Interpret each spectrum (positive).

dict(title="S1", precursorMz=419.3151, chargeState="1+", mass=[57.0702,71.0860,149.0226,85.1013,167.0327,241.2372,43.0537,109.0645,125.1318,289.1205,203.1040,357.3122,134.1044,137.0928,386.4217], abundance=[100,72,54,49,21,20,20,17,13,7,6,4,4,3,2], label=["C4H9+","C5H11+","C8H5O3+","C6H13+","C8H7O4+","","C3H7+","C7H9O+","C9H17+","","","","","",""])
ID: Likely formula C26H42O4 ([M+H]+, ion C26H43O4+). (p = 0.93). Retention time: 6.3 min.
Chance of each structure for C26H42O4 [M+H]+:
  30% Diisononyl phthalate, CC(C)CCCCCCOC(=O)c1ccccc1C(=O)OCCCCCCC(C)C
  5% Bis(3,5,5-trimethylhexyl) phthalate, CC(CCOC(=O)c1ccccc1C(=O)OCCC(C)CC(C)(C)C)CC(C)(C)C
  3% bis(2,4-dimethylheptyl) benzene-1,2-dicarboxylate, CCCC(C)CC(C)COC(=O)c1ccccc1C(=O)OCC(C)CC(C)CCC
  62% none of these

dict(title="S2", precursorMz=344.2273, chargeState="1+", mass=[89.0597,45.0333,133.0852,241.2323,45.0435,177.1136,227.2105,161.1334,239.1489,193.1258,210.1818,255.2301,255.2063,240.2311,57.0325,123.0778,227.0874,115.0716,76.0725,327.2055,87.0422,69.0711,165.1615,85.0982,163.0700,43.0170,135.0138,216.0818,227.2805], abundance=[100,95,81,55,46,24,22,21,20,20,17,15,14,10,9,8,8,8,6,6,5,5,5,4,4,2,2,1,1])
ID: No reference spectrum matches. No confident formula. By mass alone: 89.0597 C4H9O2+, 57.0325 C3H5O+, 45.0333 C2H5O+. Retention time: 6.4 min.

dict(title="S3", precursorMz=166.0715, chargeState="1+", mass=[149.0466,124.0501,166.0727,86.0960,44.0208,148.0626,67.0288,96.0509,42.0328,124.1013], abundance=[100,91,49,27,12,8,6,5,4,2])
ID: Likely formula C6H7N5O ([M+H]+, ion C6H8N5O+). Retention time: 6.5 min.

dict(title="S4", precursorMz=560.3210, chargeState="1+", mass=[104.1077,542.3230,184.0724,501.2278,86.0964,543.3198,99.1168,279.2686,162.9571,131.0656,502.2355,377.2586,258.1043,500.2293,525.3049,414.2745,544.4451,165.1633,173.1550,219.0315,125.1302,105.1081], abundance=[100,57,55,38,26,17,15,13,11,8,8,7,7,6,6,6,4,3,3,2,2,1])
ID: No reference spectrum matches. No confident formula. By mass alone: 99.1168 C7H15+, 86.0964 C5H12N+. Retention time: 6.6 min.

dict(title="S5", precursorMz=123.0802, mass=[123.0789,67.0549,43.0179,77.0397,80.0505,79.0531,55.0172,105.0681,42.0329,80.0739,81.0687,108.0550,80.0900,79.0802,105.0952], abundance=[100,38,29,22,19,15,10,9,6,2,2,2,1,1,1], label=["C8H11O+ (precursor)","C5H7+ (C3H4O lost)","C2H3O+ (C6H8 lost)","","","C6H7+ (C2H4O lost)","C3H3O+ (C5H8 lost)","","","","C6H9+ (C2H2O lost)","","","",""])
ID: Likely formula C8H10O ([M+H]+, ion C8H11O+). (p = 0.78). Retention time: 6.7 min.

dict(title="S6", precursorMz=300.2011, chargeState="1+", mass=[89.0593,133.0847,45.0341,210.1878,231.1676,111.1151,283.2087,131.0842,254.1075,177.1126,239.1489,163.0775,85.0268,284.1887,238.1769,81.0631,162.1117,223.1317,282.2526,89.9146], abundance=[100,43,24,21,18,17,16,13,10,8,6,5,5,4,3,3,3,2,2,1], label=["C4H9O2+","C6H13O3+","C2H5O+","","","","","C10H11+","","","C10H23O6+ (C2H7NO lost)","","","","","","","","",""])
ID: Likely Hexaethylene glycol, OCCOCCOCCOCCOCCOCCO or a close isomer (C12H26O7, [M+NH4]+). (p = 0.77). Retention time: 6.7 min.
Chance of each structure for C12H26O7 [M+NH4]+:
  42% Hexaethylene glycol, OCCOCCOCCOCCOCCOCCO
  58% none of these

dict(title="S7", precursorMz=506.3588, chargeState="1+", mass=[104.1061,506.3576,45.0450,184.0723,337.2733,488.4424,365.2981,181.0220,86.0602,416.3432,86.0949,452.2013,113.0545,488.4793,447.1719,104.1358,383.2526], abundance=[100,92,48,32,23,22,15,13,11,11,10,10,7,5,4,4,3], label=["C5H14NO+","C26H53NO6P+ (precursor)","","","C21H37O3+","","","","C4H8NO+","","","","","","","",""])
ID: The ion is C26H53NO6P+. Class: Glycerophospholipids. (p = 1.00). Retention time: 6.9 min.

dict(title="S8", precursorMz=228.1958, chargeState="1+", mass=[55.0553,95.0859,53.0387,147.1167,83.0868,175.1467,67.0543,71.0494,81.0701,168.0988,210.1777,95.1120], abundance=[100,63,60,51,47,41,38,29,24,21,4,4], label=["","C7H11+","C4H5+","C11H15+ (C2H11NO2 lost)","","","C5H7+","C4H7O+","C6H9+","","",""])
ID: The ion is C13H26NO2+. (p = 0.99). Retention time: 6.9 min.

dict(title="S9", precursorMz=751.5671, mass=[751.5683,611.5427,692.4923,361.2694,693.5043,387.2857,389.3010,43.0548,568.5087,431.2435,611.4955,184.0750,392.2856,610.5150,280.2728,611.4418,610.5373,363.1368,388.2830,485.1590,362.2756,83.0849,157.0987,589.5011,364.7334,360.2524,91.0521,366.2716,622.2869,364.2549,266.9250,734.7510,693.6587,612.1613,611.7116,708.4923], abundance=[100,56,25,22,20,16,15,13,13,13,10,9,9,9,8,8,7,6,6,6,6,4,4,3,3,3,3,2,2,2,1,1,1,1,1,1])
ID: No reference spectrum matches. No confident formula. Neutral losses: C3H9N to 692.4923. By mass alone: 83.0849 C6H11+, 43.0548 C3H7+. Retention time: 7.0 min.

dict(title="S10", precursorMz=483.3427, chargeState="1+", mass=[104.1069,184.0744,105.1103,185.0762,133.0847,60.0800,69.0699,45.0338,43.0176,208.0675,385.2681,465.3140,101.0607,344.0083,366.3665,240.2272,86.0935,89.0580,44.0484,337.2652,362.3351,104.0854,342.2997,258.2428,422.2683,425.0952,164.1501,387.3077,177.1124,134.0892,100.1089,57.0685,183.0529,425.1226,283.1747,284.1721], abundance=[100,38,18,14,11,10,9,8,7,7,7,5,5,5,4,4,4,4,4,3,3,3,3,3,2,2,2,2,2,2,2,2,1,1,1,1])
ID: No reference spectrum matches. Formula candidates: C26H47N2O6+ (64% of fragment height). By mass alone: 104.1069 C5H14NO+, 69.0699 C5H9+, 60.0800 C3H10N+, 45.0338 C2H5O+, 43.0176 C2H3O+. Retention time: 7.0 min.

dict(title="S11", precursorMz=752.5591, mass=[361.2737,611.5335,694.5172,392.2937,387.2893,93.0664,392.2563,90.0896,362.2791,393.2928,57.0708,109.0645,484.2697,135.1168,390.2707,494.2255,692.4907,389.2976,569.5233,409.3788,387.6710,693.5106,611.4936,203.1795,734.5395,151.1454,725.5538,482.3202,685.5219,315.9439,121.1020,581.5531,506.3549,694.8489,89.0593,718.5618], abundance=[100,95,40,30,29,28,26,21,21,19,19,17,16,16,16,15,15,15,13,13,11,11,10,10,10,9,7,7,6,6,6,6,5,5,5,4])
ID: The ion is C43H79NO7P+. This scan alone may not settle the call. Retention time: 7.1 min.

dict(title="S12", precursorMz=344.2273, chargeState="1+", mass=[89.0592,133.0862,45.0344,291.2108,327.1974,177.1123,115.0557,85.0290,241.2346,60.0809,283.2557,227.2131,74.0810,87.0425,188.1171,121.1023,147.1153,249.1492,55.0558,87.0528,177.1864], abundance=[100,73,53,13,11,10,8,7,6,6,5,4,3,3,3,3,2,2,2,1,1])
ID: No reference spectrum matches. No confident formula. By mass alone: 133.0862 C6H13O3+, 89.0592 C4H9O2+, 85.0290 C4H5O2+, 60.0809 C3H10N+. Retention time: 7.1 min.

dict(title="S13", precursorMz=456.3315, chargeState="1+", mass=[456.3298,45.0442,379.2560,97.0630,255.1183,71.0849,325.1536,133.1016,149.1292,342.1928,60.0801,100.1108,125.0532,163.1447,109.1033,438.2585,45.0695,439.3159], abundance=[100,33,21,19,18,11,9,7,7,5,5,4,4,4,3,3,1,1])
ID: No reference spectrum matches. No confident formula. By mass alone: 133.1016 C10H13+, 71.0849 C5H11+, 60.0801 C3H10N+. Retention time: 7.2 min.

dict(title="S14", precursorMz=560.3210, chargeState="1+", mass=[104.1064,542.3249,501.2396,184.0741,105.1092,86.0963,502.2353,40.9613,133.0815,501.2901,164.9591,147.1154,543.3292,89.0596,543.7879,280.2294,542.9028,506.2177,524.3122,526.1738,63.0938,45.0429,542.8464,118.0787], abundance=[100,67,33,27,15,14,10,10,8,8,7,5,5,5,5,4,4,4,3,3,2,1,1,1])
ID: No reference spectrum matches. No confident formula. By mass alone: 104.1064 C5H14NO+, 86.0963 C5H12N+. Retention time: 7.2 min.

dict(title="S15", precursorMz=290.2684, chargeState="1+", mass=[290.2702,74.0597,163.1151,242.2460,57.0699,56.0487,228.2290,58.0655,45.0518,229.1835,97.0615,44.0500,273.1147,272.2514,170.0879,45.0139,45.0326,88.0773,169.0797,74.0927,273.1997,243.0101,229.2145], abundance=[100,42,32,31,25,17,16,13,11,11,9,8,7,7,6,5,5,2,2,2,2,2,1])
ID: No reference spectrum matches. No confident formula. By mass alone: 74.0597 C3H8NO+, 58.0655 C3H8N+, 57.0699 C4H9+, 56.0487 C3H6N+, 45.0326 C2H5O+, 44.0500 C2H6N+. Retention time: 7.5 min.

dict(title="S16", precursorMz=738.5023, chargeState="1+", mass=[738.4997,597.4833,120.9653,598.4919,164.0075,680.5082,677.4597,359.2947,285.1282,676.5504,598.5250,76.0727,497.5589,496.3218,725.5361,680.4285,678.4652,695.4364,359.3334,503.3159], abundance=[100,25,19,12,10,9,7,6,6,5,4,4,3,3,3,2,2,2,1,1], label=["C39H74NNaO8P+ (precursor)","C37H66NaO4+","","","C2H8NNaO4P+","","","C24H39O2+","C21H17O+","","","","","","","","","","",""])
ID: Likely the lipid PE 34:2 (C39H74NO8P, [M+Na]+). (p = 0.82). Retention time: 7.5 min.

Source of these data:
Organism: Homo sapiens
Acquired on: 6545 Q-TOF LC/MS
Dose: 10 uL injection
Data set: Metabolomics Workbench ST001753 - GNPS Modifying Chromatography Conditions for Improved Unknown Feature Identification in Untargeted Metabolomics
Tags: GNPS
MassIVE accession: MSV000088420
